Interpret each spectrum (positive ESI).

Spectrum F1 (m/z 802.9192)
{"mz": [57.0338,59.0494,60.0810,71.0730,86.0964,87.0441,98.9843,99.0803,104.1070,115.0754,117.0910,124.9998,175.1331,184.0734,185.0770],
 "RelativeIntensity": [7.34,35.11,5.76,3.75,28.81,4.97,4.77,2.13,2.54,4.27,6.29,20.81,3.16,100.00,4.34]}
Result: Low-mass fragments fit 117.0910 C6H13O2+, 86.0964 C5H12N+, 60.0810 C3H10N+, 59.0494 C3H7O+, 57.0338 C3H5O+. No formula scored well. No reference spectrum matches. Retention time: 4.2 min.

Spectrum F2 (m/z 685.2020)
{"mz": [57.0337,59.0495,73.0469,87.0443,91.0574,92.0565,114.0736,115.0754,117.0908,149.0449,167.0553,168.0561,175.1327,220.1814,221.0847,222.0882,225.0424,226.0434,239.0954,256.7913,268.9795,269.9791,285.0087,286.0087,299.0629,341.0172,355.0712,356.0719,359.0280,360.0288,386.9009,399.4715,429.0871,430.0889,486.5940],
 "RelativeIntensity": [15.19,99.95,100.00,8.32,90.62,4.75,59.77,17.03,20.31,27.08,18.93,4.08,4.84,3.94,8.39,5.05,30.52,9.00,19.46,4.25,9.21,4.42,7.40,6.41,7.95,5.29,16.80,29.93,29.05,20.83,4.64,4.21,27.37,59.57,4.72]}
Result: Low-mass fragments fit 117.0908 C6H13O2+, 87.0443 C4H7O2+, 59.0495 C3H7O+, 57.0337 C3H5O+. No formula scored well. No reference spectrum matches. Retention time: 4.4 min.

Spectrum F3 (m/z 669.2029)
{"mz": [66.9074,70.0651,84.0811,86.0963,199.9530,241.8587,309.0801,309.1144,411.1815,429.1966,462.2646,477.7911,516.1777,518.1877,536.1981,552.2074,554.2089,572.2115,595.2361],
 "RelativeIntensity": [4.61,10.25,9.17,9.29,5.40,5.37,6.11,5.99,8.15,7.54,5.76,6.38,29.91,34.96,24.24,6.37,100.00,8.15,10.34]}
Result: Low-mass fragments fit 86.0963 C5H12N+, 84.0811 C5H10N+, 70.0651 C4H8N+. No formula scored well. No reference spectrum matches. Retention time: 5.9 min.

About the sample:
Species: Mus musculus
Acquired on: Q Exactive
Study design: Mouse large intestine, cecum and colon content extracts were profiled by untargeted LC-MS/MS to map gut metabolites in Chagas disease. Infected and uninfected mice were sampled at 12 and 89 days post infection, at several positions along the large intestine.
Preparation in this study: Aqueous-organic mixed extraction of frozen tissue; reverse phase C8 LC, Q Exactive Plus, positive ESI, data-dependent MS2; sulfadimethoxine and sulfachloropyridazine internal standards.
Material: colon contents
Treatment: uninfected control
Method: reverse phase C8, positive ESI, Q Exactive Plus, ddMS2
Time: 89 days post infection
Dataset: Mice GIMap Large-Intestine Positive
